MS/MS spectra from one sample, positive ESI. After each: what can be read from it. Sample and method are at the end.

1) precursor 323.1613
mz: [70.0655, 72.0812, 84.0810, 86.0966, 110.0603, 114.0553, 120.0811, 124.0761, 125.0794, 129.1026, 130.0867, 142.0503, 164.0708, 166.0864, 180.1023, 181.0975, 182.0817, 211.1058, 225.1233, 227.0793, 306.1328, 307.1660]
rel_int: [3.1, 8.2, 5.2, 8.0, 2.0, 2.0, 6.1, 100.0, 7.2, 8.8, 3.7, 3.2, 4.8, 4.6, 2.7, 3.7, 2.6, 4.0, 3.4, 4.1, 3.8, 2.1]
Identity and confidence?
Best ion formula, uncertain: C16H23N2O5+. A better scan would help confirm this. Elutes at 2.5 min.
Annotated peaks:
72.0812 = C4H10N+
84.0810 = C5H10N+
86.0966 = C5H12N+
120.0811 = C8H10N+
124.0761 = C7H10NO+
129.1026 = C6H13N2O+
164.0708 = C9H10NO2+
166.0864 = C9H12NO2+

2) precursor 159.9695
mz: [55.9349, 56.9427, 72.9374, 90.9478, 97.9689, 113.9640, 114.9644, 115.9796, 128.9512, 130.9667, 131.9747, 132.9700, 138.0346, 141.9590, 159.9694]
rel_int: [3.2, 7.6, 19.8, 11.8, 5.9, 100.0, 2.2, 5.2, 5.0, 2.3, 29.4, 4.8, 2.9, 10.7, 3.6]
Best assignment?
Likely inorganic or metal-containing ion. Elutes at 2.5 min.

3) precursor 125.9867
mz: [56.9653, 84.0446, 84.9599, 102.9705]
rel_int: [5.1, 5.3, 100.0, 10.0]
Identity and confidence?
Reads as calcium adduct ion (CaC3H4NO2+). Elutes at 2.5 min.

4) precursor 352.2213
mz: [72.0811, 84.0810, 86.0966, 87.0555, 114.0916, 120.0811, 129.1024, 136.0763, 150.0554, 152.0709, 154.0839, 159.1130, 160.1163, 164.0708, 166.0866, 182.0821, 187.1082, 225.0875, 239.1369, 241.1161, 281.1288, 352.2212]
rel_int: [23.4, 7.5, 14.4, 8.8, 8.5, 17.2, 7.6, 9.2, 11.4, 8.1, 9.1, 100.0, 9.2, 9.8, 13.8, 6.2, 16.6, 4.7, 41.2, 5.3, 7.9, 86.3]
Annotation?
Likely formula C16H31N3O4 ([M+Na]+, ion C16H31N3NaO4+). Elutes at 2.5 min.
Annotated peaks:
72.0811 = C4H10N+
84.0810 = C5H10N+
86.0966 = C5H12N+
87.0555 = C3H7N2O+
114.0916 = C6H12NO+
120.0811 = C8H10N+
129.1024 = C6H13N2O+
136.0763 = C8H10NO+
150.0554 = C8H8NO2+
152.0709 = C8H10NO2+
154.0839 = C6H13NNaO2+
159.1130 = C7H15N2O2+
164.0708 = C9H10NO2+
166.0866 = C9H12NO2+
182.0821 = C9H12NO3+
187.1082 = C8H15N2O3+
239.1369 = C10H20N2NaO3+
241.1161 = C9H18N2NaO4+
352.2212 = precursor

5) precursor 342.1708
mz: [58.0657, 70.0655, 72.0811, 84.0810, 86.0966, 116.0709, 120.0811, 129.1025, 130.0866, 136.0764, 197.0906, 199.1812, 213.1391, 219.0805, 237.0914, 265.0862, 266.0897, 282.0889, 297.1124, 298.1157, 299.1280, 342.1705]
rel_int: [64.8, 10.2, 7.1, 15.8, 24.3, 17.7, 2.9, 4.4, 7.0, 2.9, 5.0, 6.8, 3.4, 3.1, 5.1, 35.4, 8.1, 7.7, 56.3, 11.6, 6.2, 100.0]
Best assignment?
Ion formula C20H24NO4+; adduct and structure open. Class: Aporphines. Elutes at 2.5 min.
Chance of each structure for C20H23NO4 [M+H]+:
Magnoflorine, COc1cc2c3c(c1[O-])-c1c(ccc(OC)c1O)CC3[N+](C)(C)CC2, p=30%
other, p=70%
Annotated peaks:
58.0657 = C3H8N+
70.0655 = C4H8N+
72.0811 = C4H10N+
84.0810 = C5H10N+
86.0966 = C5H12N+
116.0709 = C5H10NO2+
120.0811 = C8H10N+
130.0866 = C6H12NO2+
136.0764 = C8H10NO+
237.0914 = C16H13O2+
265.0862 = C17H13O3+ (C3H11NO lost)
282.0889 = C17H14O4+•
297.1124 = C18H17O4+ (C2H7N lost)
299.1280 = C18H19O4+ (C2H5N lost)
342.1705 = precursor

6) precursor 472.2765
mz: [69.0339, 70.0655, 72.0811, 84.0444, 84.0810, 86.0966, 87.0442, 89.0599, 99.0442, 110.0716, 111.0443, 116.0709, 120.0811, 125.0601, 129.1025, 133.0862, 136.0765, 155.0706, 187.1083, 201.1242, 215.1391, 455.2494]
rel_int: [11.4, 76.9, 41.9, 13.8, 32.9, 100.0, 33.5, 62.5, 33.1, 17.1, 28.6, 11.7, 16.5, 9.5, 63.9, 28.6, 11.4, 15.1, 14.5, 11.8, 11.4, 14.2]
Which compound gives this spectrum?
Ion formula C20H42NO11+; adduct and structure open. A better scan would help confirm this. Elutes at 2.5 min.
Annotated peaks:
69.0339 = C4H5O+
87.0442 = C4H7O2+
89.0599 = C4H9O2+
99.0442 = C5H7O2+
111.0443 = C6H7O2+
125.0601 = C7H9O2+
133.0862 = C6H13O3+
155.0706 = C8H11O3+
455.2494 = C20H39O11+ (NH3 lost)

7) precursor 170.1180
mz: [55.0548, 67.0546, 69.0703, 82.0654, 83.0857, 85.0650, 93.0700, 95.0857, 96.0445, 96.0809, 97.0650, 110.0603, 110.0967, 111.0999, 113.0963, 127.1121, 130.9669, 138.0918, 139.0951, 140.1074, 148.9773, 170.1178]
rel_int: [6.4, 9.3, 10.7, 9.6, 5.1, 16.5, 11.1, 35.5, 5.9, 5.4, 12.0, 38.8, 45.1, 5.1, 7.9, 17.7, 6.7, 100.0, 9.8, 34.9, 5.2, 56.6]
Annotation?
Likely formula C9H15NO2 ([M+H]+, ion C9H16NO2+). Elutes at 2.5 min.
Annotated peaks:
55.0548 = C4H7+
67.0546 = C5H7+
69.0703 = C5H9+
82.0654 = C5H8N+ (C4H8O2 lost)
83.0857 = C6H11+ (C3H5NO2 lost)
85.0650 = C5H9O+ (C4H7NO lost)
93.0700 = C7H9+ (C2H7NO2 lost)
95.0857 = C7H11+ (C2H5NO2 lost)
96.0445 = C5H6NO+ (C4H10O lost)
96.0809 = C6H10N+ (C3H6O2 lost)
97.0650 = C6H9O+ (C3H7NO lost)
110.0603 = C6H8NO+ (C3H8O lost)
110.0967 = C7H12N+ (C2H4O2 lost)
113.0963 = C7H13O+ (C2H3NO lost)
127.1121 = C8H15O+ (HNCO lost)
138.0918 = C8H12NO+ (CH4O lost)
140.1074 = C8H14NO+ (CH2O lost)
170.1178 = precursor

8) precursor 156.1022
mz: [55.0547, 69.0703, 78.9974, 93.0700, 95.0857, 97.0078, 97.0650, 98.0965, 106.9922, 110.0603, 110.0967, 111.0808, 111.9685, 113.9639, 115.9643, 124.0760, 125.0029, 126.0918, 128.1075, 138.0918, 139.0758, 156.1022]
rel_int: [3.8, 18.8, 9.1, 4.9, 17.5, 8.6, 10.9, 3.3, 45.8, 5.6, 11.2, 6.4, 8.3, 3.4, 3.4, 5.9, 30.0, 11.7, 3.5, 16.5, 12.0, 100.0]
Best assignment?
Likely formula C8H13NO2 ([M+H]+, ion C8H14NO2+). Elutes at 2.5 min.
Annotated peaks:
55.0547 = C4H7+
69.0703 = C5H9+ (C3H5NO2 lost)
93.0700 = C7H9+ (CH5NO2 lost)
95.0857 = C7H11+ (CH3NO2 lost)
97.0650 = C6H9O+ (C2H5NO lost)
98.0965 = C6H12N+ (C2H2O2 lost)
110.0603 = C6H8NO+ (C2H6O lost)
110.0967 = C7H12N+ (CH2O2 lost)
111.0808 = C7H11O+ (CH3NO lost)
124.0760 = C7H10NO+ (CH4O lost)
126.0918 = C7H12NO+ (CH2O lost)
128.1075 = C7H14NO+ (CO lost)
138.0918 = C8H12NO+ (H2O lost)
139.0758 = C8H11O2+ (NH3 lost)
156.1022 = precursor

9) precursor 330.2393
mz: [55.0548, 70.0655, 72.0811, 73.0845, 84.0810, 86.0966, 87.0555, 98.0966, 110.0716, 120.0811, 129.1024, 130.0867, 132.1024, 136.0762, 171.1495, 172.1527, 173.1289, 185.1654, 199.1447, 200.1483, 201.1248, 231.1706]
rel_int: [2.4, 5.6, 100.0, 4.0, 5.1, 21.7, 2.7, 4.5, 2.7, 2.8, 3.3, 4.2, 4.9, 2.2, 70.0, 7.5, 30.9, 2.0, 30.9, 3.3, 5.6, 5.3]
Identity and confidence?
Likely formula C16H31N3O4 ([M+H]+, ion C16H32N3O4+). Elutes at 2.5 min.
Chance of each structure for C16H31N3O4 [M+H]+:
Val-Val-Leu, CC(C)CC(NC(=O)C(NC(=O)C(N)C(C)C)C(C)C)C(=O)O, p=29%
Val-Val-Ile, CCC(C)C(NC(=O)C(NC(=O)C(N)C(C)C)C(C)C)C(=O)O, p=18%
other, p=53%
Annotated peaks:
70.0655 = C4H8N+
72.0811 = C4H10N+
84.0810 = C5H10N+
86.0966 = C5H12N+
98.0966 = C6H12N+
130.0867 = C6H12NO2+
132.1024 = C6H14NO2+
171.1495 = C9H19N2O+
173.1289 = C8H17N2O2+
199.1447 = C10H19N2O2+
231.1706 = C11H23N2O3+ (C5H9NO lost)

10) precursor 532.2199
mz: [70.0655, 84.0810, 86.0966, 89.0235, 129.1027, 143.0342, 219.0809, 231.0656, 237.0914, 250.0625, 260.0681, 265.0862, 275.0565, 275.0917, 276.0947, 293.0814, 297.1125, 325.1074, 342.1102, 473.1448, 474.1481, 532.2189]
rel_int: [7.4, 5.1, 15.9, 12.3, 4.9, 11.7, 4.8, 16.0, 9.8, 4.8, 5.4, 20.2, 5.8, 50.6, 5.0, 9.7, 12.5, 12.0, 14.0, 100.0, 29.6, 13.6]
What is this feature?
Tentative formulas, best first: C27H34NO10+ (90% of fragment height). Fragments with one fitting formula: 143.0342 C6H7O4+, 89.0235 C3H5O3+, 86.0966 C5H12N+, 84.0810 C5H10N+, 70.0655 C4H8N+. Commonly read as 86.0966 (leucine or isoleucine immonium), though other structures fit. Elutes at 2.5 min.

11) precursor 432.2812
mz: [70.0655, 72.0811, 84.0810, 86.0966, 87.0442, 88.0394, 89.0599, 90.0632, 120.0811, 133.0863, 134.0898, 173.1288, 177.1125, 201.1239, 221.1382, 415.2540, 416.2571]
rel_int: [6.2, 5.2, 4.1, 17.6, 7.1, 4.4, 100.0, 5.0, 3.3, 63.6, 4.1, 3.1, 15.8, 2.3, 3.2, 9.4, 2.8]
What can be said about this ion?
[M+NH4]+ of C18H38O10, probably Nonaethylene glycol, OCCOCCOCCOCCOCCOCCOCCOCCOCCO. Class: Organooxygen compounds. Elutes at 2.5 min.
Chance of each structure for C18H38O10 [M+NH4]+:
Nonaethylene glycol, OCCOCCOCCOCCOCCOCCOCCOCCOCCO, p=83%
other, p=17%
Annotated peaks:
87.0442 = C4H7O2+
89.0599 = C4H9O2+ from *CCOCCO
133.0863 = C6H13O3+ from *CCOCCOCCO
177.1125 = C8H17O4+ from *CCOCCOCCOCCO
415.2540 = C18H39O10+ (NH3 lost)

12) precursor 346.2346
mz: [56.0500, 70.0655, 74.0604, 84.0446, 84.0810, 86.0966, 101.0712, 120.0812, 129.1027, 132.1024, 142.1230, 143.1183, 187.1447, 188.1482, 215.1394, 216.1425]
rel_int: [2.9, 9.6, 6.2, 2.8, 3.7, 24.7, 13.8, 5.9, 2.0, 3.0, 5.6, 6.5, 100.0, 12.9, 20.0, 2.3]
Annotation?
Tentatively Thr-Leu-Ile, CCC(C)C(NC(=O)C(CC(C)C)NC(=O)C(N)C(C)O)C(=O)O or a related isomer (C16H31N3O5, [M+H]+). Class: Polypeptides. Elutes at 2.5 min.
Chance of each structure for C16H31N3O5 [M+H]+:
Thr-Ile-Ile, CCC(C)C(NC(=O)C(NC(=O)C(N)C(C)O)C(C)CC)C(=O)O, p=13%
Thr-Ile-Leu, CCC(C)C(NC(=O)C(N)C(C)O)C(=O)NC(CC(C)C)C(=O)O, p=7%
Thr-Leu-Ile, CCC(C)C(NC(=O)C(CC(C)C)NC(=O)C(N)C(C)O)C(=O)O, p=5%
other, p=75%
Annotated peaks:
70.0655 = C4H8N+
74.0604 = C3H8NO+
86.0966 = C5H12N+
101.0712 = C4H9N2O+
120.0812 = C8H10N+
142.1230 = C8H16NO+
143.1183 = C7H15N2O+
187.1447 = C9H19N2O2+
215.1394 = C10H19N2O3+

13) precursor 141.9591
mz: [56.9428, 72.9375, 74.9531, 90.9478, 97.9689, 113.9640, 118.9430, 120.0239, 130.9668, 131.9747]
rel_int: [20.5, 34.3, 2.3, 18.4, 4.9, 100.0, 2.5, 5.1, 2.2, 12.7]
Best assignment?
Likely inorganic or metal-containing ion. Elutes at 2.5 min.

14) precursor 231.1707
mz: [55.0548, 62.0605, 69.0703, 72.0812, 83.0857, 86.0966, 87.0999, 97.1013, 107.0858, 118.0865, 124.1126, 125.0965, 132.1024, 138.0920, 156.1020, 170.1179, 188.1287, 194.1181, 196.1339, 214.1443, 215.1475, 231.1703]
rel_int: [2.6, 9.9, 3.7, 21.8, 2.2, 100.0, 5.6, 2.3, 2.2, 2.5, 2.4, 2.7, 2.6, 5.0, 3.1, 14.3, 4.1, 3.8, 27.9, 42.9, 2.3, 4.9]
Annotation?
Likely formula C11H22N2O3 ([M+H]+, ion C11H23N2O3+). Class: Carboxylic acids and derivatives. Elutes at 2.5 min.
Chance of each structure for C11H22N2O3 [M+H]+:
Valylleucine, CC(C)CC(NC(=O)C(N)C(C)C)C(=O)O, p=17%
ValylIsoleucine, CCC(C)C(NC(=O)C(N)C(C)C)C(=O)O, p=11%
other, p=72%
Annotated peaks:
62.0605 = C2H8NO+
72.0812 = C4H10N+
86.0966 = C5H12N+
138.0920 = C8H12NO+ (C3H11NO2 lost)
170.1179 = C9H16NO2+ (C2H7NO lost)
188.1287 = C9H18NO3+ (C2H5N lost)
196.1339 = C11H18NO2+ (H2O + NH3 lost)
214.1443 = C11H20NO3+ (NH3 lost)
231.1703 = precursor

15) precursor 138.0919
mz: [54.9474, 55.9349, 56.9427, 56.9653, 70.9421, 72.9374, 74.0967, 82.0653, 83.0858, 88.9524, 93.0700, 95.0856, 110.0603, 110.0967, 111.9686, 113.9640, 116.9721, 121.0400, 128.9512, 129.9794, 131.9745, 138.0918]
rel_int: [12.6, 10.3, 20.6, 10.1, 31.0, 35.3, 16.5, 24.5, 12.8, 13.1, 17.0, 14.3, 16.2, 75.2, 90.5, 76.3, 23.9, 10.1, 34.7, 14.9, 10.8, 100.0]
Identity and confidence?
Best ion formula, uncertain: C8H12NO+. A better scan would help confirm this. Much of the strong signal is not assigned to this ion. Elutes at 2.5 min.

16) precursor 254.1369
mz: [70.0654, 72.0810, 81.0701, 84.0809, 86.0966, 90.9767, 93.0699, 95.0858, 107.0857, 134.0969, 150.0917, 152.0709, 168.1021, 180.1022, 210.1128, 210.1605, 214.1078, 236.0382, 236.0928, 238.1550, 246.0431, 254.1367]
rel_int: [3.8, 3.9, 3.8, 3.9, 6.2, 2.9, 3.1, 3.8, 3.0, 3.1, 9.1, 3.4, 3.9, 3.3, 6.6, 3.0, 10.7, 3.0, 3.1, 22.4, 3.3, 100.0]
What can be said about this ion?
Ion formula C11H21NNaO4+; adduct and structure open. This ion alone may not settle the call. Elutes at 2.5 min.

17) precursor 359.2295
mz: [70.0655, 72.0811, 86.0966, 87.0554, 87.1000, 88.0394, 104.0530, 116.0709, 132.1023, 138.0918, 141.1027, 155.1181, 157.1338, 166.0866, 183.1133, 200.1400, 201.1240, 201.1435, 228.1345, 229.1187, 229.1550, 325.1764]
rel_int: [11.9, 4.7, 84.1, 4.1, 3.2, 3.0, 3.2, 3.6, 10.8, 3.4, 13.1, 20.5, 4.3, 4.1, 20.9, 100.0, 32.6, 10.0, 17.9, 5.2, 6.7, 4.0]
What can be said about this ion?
Tentatively Asn-Leu-Ile, CCC(C)C(NC(=O)C(CC(C)C)NC(=O)C(N)CC(N)=O)C(=O)O or a related isomer (C16H30N4O5, [M+H]+). Class: Polypeptides. Elutes at 2.5 min.
Annotated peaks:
70.0655 = C4H8N+
72.0811 = C4H10N+
86.0966 = C5H12N+
87.0554 = C3H7N2O+
132.1023 = C6H14NO2+
141.1027 = C7H13N2O+
155.1181 = C8H15N2O+
157.1338 = C8H17N2O+
166.0866 = C9H12NO2+
183.1133 = C9H15N2O2+
200.1400 = C9H18N3O2+
201.1240 = C9H17N2O3+
228.1345 = C10H18N3O3+
229.1187 = C10H17N2O4+
229.1550 = C11H21N2O3+

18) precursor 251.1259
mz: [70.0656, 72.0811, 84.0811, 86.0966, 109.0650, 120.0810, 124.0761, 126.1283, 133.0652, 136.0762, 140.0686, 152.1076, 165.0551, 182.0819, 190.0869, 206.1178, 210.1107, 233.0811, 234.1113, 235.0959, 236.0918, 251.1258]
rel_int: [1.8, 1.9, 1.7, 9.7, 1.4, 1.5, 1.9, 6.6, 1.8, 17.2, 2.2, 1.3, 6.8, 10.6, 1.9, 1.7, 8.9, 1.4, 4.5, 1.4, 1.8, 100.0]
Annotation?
Fragments with one fitting formula: 120.0810 C8H10N+, 109.0650 C7H9O+, 86.0966 C5H12N+, 84.0811 C5H10N+, 72.0811 C4H10N+, 70.0656 C4H8N+. Commonly read as 86.0966 (leucine or isoleucine immonium), though other structures fit. Elutes at 2.5 min.

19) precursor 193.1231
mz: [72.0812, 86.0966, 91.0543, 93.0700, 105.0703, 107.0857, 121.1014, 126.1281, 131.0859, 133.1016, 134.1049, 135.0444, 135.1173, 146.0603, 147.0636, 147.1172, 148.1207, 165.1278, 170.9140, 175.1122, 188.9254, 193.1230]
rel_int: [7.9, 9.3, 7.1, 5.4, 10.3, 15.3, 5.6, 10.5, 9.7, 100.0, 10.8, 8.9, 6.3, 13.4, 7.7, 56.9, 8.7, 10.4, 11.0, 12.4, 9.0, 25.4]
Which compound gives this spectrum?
[M+H-H2O]+ of C12H18O3, probably Jasmonic acid, CCC=CCC1C(=O)CCC1CC(=O)O. Elutes at 2.6 min.
Chance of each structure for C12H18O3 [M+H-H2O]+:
Jasmonic acid, CCC=CCC1C(=O)CCC1CC(=O)O, p=72%
other, p=28%
Annotated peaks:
91.0543 = C7H7+
93.0700 = C7H9+
105.0703 = C8H9+ (C4H8O2 lost)
107.0857 = C8H11+ (C4H6O2 lost)
121.1014 = C9H13+ (C3H4O2 lost)
131.0859 = C10H11+ (C2H6O2 lost)
133.1016 = C10H13+ (C2H4O2 lost)
135.0444 = C8H7O2+ (C4H10 lost)
135.1173 = C10H15+ (C2H2O2 lost)
147.1172 = C11H15+ (CH2O2 lost)
165.1278 = C11H17O+ (CO lost)
175.1122 = C12H15O+ (H2O lost)
193.1230 = precursor

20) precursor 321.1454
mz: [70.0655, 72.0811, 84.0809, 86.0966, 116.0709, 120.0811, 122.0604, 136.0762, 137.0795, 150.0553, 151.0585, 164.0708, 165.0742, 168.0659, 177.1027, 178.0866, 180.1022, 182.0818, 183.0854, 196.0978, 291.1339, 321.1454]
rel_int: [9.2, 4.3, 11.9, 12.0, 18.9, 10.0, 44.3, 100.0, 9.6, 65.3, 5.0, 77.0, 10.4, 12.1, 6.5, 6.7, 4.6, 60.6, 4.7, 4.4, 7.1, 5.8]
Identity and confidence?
Best ion formula, uncertain: C16H21N2O5+. This spectrum alone may not be enough to confirm it. Elutes at 2.6 min.
Annotated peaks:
70.0655 = C4H8N+
72.0811 = C4H10N+
84.0809 = C5H10N+
86.0966 = C5H12N+
116.0709 = C5H10NO2+
120.0811 = C8H10N+
122.0604 = C7H8NO+
136.0762 = C8H10NO+
150.0553 = C8H8NO2+
164.0708 = C9H10NO2+
168.0659 = C8H10NO3+
177.1027 = C10H13N2O+
178.0866 = C10H12NO2+
180.1022 = C10H14NO2+
182.0818 = C9H12NO3+
196.0978 = C10H14NO3+
291.1339 = C15H19N2O4+ (CH2O lost)
321.1454 = precursor

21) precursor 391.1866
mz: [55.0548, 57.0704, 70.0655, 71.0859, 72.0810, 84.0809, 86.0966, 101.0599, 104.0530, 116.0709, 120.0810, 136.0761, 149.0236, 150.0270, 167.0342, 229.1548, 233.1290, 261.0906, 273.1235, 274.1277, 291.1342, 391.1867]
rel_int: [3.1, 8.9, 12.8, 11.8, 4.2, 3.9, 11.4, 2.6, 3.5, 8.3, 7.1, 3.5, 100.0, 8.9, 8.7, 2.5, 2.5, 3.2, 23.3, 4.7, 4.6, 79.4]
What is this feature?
Tentative formulas, best first: C20H27N2O6+ (93% of fragment height). Assuming C20H27N2O6+: fragments: 291.1342 C15H19N2O4+, 273.1235 C15H17N2O3+, 167.0342 C8H7O4+, 149.0236 C8H5O3+, 120.0810 C8H10N+, 116.0709 C5H10NO2+, 86.0966 C5H12N+, 72.0810 C4H10N+, 71.0859 C5H11+, 70.0655 C4H8N+, 57.0704 C4H9+. Elutes at 2.6 min.

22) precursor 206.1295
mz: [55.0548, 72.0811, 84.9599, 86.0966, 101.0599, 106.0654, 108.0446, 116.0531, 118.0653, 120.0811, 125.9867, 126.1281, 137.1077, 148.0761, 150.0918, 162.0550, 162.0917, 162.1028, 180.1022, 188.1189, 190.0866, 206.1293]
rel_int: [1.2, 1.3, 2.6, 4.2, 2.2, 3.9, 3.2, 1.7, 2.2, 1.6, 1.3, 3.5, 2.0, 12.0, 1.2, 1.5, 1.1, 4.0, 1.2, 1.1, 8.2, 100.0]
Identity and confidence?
Fragments with one fitting formula: 162.1028 C9H12N3+, 150.0918 C9H12NO+, 137.1077 C8H13N2+, 126.1281 C8H16N+, 120.0811 C8H10N+, 118.0653 C8H8N+, 108.0446 C6H6NO+, 106.0654 C7H8N+, 86.0966 C5H12N+, 72.0811 C4H10N+, 55.0548 C4H7+. Commonly read as 86.0966 (leucine or isoleucine immonium), though other structures fit. Elutes at 2.6 min.

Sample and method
Source: Homo sapiens
Instrument: Q Exactive
This injection: extract: methanol-water (1:1); treatment: omnivore diet; method: Q Exactive, C18 reverse phase, positive mode; material form: aqueous; material: feces
Project: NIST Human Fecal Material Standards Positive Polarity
